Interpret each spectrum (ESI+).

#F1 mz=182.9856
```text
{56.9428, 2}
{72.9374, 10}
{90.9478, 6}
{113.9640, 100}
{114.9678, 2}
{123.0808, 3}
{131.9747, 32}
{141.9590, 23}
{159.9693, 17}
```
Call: Likely inorganic or metal-containing ion. Estimated probability 0.80. Retention 1.0 min.

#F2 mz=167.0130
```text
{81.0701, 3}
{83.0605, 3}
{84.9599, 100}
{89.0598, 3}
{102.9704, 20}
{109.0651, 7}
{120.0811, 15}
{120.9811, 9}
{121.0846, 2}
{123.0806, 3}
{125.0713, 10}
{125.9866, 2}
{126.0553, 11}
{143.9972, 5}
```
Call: Likely inorganic or metal-containing ion. Estimated probability 0.80. Retention 1.0 min.

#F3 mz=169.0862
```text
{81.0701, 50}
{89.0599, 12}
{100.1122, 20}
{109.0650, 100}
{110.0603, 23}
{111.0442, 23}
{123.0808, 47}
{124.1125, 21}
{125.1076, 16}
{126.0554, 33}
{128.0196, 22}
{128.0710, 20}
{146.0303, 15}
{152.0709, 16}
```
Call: Ion C9H13O3+, likely [M+H]+ of C9H12O3; structure open. This scan alone may not settle the call. Estimated probability 0.87. Retention 1.1 min.
Assigned peaks: 123.0808 C8H11O+ (CH2O2 lost); 111.0442 C6H7O2+ (C3H6O lost); 109.0650 C7H9O+ (C2H4O2 lost); 89.0599 C4H9O2+ (C5H4O lost); 81.0701 C6H9+ (C3H4O3 lost)
Possible structures for C9H12O3 [M+H]+ (probability): 3-methyl-2-(3-oxobutyl)-2H-furan-5-one, CC(=O)CCC1OC(=O)C=C1C 0.07; CC(=O)CCC1=C(C)COC1=O (in silico) 0.04; other 0.89

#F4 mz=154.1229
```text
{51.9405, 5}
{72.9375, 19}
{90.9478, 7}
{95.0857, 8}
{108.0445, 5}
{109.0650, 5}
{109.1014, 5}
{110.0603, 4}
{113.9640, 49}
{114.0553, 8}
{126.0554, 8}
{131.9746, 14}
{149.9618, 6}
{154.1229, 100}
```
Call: Ion formula probably C9H16NO+. Retention 1.1 min.

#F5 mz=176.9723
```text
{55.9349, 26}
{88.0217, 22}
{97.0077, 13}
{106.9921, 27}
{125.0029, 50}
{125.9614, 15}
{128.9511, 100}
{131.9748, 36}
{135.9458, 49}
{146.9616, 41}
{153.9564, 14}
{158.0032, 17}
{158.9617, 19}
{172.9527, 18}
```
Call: Likely inorganic or metal-containing ion. Estimated probability 0.80. Retention 1.1 min.

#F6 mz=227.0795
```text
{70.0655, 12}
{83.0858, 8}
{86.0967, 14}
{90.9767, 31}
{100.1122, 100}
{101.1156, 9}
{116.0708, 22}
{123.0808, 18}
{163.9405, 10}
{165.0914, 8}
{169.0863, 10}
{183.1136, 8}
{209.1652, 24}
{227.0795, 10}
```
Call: Ion formula probably C11H12N2NaO2+. This scan alone may not settle the call. Much of the strong signal is not assigned to this ion. Retention 1.2 min.

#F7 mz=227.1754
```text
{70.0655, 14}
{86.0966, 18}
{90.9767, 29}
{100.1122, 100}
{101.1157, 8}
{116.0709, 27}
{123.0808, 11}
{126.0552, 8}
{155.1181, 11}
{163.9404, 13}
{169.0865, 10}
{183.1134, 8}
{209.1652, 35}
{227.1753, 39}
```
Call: Ion C12H23N2O2+, likely [M+H]+ of C12H22N2O2; structure open. Estimated probability 0.83. Retention 1.2 min.
Assigned peaks: 227.1753 C12H23N2O2+ precursor; 209.1652 C12H21N2O+ (H2O lost); 183.1134 C9H15N2O2+ (C3H8 lost); 155.1181 C8H15N2O+ (C4H8O lost); 126.0552 C6H8NO2+; 123.0808 C8H11O+; 116.0709 C5H10NO2+; 100.1122 C6H14N+; 86.0966 C5H12N+; 70.0655 C4H8N+
Possible structures for C12H22N2O2 [M+H]+ (probability): 1,8-diazacyclotetradecane-2,7-dione, O=C1CCCCC(=O)NCCCCCCN1 0.06; Cyclo(L-leucyl-leucyl), CC(C)CC1NC(=O)C(CC(C)C)NC1=O 0.05; other 0.89

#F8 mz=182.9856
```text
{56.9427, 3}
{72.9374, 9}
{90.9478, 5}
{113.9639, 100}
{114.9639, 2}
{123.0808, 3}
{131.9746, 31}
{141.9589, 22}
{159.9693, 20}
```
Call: Likely inorganic or metal-containing ion. Estimated probability 0.80. Retention 1.2 min.

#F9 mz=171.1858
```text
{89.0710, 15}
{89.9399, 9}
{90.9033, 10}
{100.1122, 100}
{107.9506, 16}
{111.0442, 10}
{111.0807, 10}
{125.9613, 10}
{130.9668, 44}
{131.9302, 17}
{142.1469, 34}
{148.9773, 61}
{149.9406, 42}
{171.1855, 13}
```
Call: Ion formula C10H23N2+; adduct and structure open. This scan alone may not settle the call. Much of the strong signal is not assigned to this ion. Retention 1.2 min.

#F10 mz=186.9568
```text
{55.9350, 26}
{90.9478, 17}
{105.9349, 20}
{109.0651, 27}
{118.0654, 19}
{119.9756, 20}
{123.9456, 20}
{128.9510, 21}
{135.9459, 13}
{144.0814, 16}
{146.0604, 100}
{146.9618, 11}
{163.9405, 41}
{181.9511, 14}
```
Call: Likely inorganic or metal-containing ion. Estimated probability 0.80. Retention 1.2 min.

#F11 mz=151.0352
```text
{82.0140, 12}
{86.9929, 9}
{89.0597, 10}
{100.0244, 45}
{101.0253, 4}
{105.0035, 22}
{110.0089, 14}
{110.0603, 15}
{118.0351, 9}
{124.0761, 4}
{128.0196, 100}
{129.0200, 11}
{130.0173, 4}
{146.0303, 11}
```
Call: Probably not a sample metabolite as such: magnesium adduct ion, MgC5H7N2O2+. Estimated probability 0.79. Retention 1.2 min.

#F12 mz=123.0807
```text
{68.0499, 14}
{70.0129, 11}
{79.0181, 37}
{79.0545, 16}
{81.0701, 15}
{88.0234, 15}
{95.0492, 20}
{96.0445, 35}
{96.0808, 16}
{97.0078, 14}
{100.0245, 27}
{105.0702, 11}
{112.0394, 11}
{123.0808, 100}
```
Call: Ion formula C8H11O+; adduct and structure open. May be an in-source fragment. Retention 1.2 min.

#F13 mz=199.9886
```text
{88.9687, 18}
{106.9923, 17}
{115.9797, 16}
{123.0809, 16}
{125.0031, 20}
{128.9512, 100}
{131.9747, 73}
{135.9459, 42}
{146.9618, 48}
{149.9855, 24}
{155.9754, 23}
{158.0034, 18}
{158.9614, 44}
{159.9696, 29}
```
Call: Likely inorganic or metal-containing ion. Estimated probability 0.80. Retention 1.2 min.

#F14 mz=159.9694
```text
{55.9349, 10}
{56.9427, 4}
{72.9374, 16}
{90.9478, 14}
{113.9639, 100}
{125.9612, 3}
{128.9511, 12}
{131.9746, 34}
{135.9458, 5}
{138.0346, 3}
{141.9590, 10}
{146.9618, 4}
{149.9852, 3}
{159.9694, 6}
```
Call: Likely inorganic or metal-containing ion. Estimated probability 0.80. Retention 1.2 min.

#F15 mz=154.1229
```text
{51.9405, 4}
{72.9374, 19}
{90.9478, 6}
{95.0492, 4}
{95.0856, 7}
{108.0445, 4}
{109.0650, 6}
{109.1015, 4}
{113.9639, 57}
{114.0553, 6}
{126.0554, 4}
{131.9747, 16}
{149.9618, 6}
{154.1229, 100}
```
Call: Likely inorganic or metal-containing ion. Estimated probability 0.80. Retention 1.3 min.

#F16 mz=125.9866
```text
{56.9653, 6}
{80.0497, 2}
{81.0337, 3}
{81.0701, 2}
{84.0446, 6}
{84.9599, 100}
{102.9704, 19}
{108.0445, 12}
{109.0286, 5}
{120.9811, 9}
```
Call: Probably not a sample metabolite as such: calcium adduct ion, CaC3H4NO2+. Estimated probability 0.65. Retention 1.3 min.

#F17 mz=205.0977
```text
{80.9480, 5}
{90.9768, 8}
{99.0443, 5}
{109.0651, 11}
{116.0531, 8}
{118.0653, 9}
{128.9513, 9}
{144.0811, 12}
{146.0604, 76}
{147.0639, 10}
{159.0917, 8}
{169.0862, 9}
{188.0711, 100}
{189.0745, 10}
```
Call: Likely Tryptophan, NC(Cc1c[nH]c2ccccc12)C(=O)O (C11H12N2O2, [M+H]+). Estimated probability 0.81. Retention 1.3 min.
Assigned peaks: 188.0711 C11H10NO2+ (NH3 lost); 159.0917 C10H11N2+ tryptophan immonium; 146.0604 C9H8NO+ (C2H5NO lost); 144.0811 C10H10N+ (CH3NO2 lost); 118.0653 C8H8N+ from *c1c[nH]c2ccccc12; 109.0651 C7H9O+ (C4H4N2O lost); 99.0443 C5H7O2+
Possible structures for C11H12N2O2 [M+H]+ (probability): Tryptophan, NC(Cc1c[nH]c2ccccc12)C(=O)O 0.81; other 0.19

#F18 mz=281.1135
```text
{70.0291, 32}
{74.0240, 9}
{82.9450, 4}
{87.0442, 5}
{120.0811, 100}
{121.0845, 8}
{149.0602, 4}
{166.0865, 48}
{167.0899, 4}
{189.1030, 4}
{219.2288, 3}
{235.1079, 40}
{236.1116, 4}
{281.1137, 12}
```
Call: [M+H]+ of C13H16N2O5; best candidate, uncertain: beta-aspartyl-phenylalanine, NC(CC(=O)NC(Cc1ccccc1)C(=O)O)C(=O)O. Estimated probability 0.61. Retention 1.3 min.
Assigned peaks: 281.1137 C13H17N2O5+ precursor; 235.1079 C12H15N2O3+ (CH2O2 lost); 189.1030 C11H13N2O+ (C2H4O4 lost); 166.0865 C9H12NO2+; 120.0811 C8H10N+; 87.0442 C4H7O2+; 74.0240 C2H4NO2+; 70.0291 C3H4NO+
Possible structures for C13H16N2O5 [M+H]+ (probability): beta-aspartyl-phenylalanine, NC(CC(=O)NC(Cc1ccccc1)C(=O)O)C(=O)O 0.61; Asp-Phe, NC(CC(=O)O)C(=O)NC(Cc1ccccc1)C(=O)O 0.05; other 0.34

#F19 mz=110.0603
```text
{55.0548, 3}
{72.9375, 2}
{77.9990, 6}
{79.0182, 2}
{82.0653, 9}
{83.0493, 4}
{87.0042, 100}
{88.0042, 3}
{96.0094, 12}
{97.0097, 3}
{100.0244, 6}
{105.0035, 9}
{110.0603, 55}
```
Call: Ion formula probably C6H8NO+. This scan alone may not settle the call. Much of the strong signal is not assigned to this ion. Retention 1.3 min.

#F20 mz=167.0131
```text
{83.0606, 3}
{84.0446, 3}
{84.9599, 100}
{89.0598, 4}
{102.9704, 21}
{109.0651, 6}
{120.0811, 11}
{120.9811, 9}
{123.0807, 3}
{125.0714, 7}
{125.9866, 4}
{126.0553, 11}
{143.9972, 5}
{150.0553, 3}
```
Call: Probably not a sample metabolite as such: calcium adduct ion, CaC5H7N2O2+. Estimated probability 0.65. Retention 1.4 min.

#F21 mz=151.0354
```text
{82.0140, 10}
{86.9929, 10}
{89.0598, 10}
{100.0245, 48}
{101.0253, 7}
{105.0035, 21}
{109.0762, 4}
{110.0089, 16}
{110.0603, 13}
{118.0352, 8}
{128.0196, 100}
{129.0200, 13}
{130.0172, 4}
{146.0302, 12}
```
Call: Probably not a sample metabolite as such: magnesium adduct ion, MgC5H7N2O2+. Estimated probability 0.79. Retention 1.4 min.

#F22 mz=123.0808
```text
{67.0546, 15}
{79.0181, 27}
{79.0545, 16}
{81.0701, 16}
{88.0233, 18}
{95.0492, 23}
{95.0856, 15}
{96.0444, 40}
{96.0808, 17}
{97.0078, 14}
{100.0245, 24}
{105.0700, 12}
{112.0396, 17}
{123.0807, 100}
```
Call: Ion C8H11O+, likely [M+H]+ of C8H10O; structure open. Retention 1.4 min.

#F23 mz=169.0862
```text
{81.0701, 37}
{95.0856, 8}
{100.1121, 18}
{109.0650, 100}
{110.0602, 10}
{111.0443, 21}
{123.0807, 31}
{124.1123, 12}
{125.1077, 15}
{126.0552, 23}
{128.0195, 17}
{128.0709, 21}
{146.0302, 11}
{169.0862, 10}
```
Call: Ion C9H13O3+, likely [M+H]+ of C9H12O3; structure open. This scan alone may not settle the call. Estimated probability 0.88. Retention 1.4 min.
Assigned peaks: 169.0862 C9H13O3+ precursor; 123.0807 C8H11O+ (CH2O2 lost); 111.0443 C6H7O2+ (C3H6O lost); 109.0650 C7H9O+ (C2H4O2 lost); 95.0856 C7H11+ (C2H2O3 lost); 81.0701 C6H9+ (C3H4O3 lost)
Possible structures for C9H12O3 [M+H]+ (probability): 3,5-dimethyl-5-(2-oxopropyl)furan-2-one, CC(=O)CC1(C)C=C(C)C(=O)O1 0.09; 3-methyl-2-(3-oxobutyl)-2H-furan-5-one, CC(=O)CCC1OC(=O)C=C1C 0.08; CC(=O)CCC1=C(C)COC1=O (in silico) 0.06; other 0.77

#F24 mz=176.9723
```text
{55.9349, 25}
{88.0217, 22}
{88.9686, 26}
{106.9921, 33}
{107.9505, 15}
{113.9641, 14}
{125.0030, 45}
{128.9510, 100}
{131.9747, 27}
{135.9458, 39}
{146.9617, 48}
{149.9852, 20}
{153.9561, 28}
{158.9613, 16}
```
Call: Likely inorganic or metal-containing ion. Estimated probability 0.80. Retention 1.4 min.

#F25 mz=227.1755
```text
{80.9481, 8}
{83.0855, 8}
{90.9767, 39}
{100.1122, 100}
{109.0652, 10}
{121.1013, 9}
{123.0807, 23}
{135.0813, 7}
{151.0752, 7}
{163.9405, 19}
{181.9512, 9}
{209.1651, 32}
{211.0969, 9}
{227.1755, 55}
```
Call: Ion formula probably C12H23N2O2+. Estimated probability 0.73. Retention 1.4 min.
Assigned peaks: 227.1755 C12H23N2O2+ precursor; 209.1651 C12H21N2O+ (H2O lost); 135.0813 C9H11O+ (C3H12N2O lost); 123.0807 C8H11O+; 121.1013 C9H13+; 109.0652 C7H9O+; 100.1122 C6H14N+; 83.0855 C6H11+
Possible structures for C12H22N2O2 [M+H]+ (probability): 1,8-diazacyclotetradecane-2,7-dione, O=C1CCCCC(=O)NCCCCCCN1 0.37; other 0.63

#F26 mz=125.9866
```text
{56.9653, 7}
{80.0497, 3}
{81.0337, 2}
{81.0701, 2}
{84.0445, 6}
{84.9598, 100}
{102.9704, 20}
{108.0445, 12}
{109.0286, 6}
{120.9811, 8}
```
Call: Probably not a sample metabolite as such: calcium adduct ion, CaC3H4NO2+. Estimated probability 0.65. Retention 1.5 min.

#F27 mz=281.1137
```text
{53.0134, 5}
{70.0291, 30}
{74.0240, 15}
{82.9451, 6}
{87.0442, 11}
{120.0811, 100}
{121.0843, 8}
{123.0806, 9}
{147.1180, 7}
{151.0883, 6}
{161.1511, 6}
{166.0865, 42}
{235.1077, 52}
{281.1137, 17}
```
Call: [M+H]+ of C13H16N2O5; best candidate, uncertain: beta-aspartyl-phenylalanine, NC(CC(=O)NC(Cc1ccccc1)C(=O)O)C(=O)O. Estimated probability 0.60. Retention 1.5 min.
Assigned peaks: 281.1137 C13H17N2O5+ precursor; 235.1077 C12H15N2O3+ (CH2O2 lost); 166.0865 C9H12NO2+; 147.1180 C11H15+; 123.0806 C8H11O+; 120.0811 C8H10N+; 87.0442 C4H7O2+; 74.0240 C2H4NO2+; 70.0291 C3H4NO+; 53.0134 C2HN2+
Possible structures for C13H16N2O5 [M+H]+ (probability): beta-aspartyl-phenylalanine, NC(CC(=O)NC(Cc1ccccc1)C(=O)O)C(=O)O 0.60; Asp-Phe, NC(CC(=O)O)C(=O)NC(Cc1ccccc1)C(=O)O 0.05; other 0.35

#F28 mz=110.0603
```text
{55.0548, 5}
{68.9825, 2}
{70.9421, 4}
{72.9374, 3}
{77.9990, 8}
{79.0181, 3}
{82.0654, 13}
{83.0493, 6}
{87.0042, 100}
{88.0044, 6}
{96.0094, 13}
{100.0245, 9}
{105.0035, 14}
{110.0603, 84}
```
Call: Ion formula probably C6H8NO+. This scan alone may not settle the call. Much of the strong signal is not assigned to this ion. Retention 1.5 min.

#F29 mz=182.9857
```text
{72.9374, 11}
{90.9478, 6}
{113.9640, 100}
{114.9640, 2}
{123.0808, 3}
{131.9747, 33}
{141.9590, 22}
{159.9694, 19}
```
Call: Likely inorganic or metal-containing ion. Estimated probability 0.80. Retention 1.5 min.

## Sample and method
Organism or sample type: Mus musculus
Acquired on: Q Exactive
This injection: treatment: mono-colonized with Bacteroides salanitronis; material: feces
Title: Mono-Colonized GF Reporter Mice
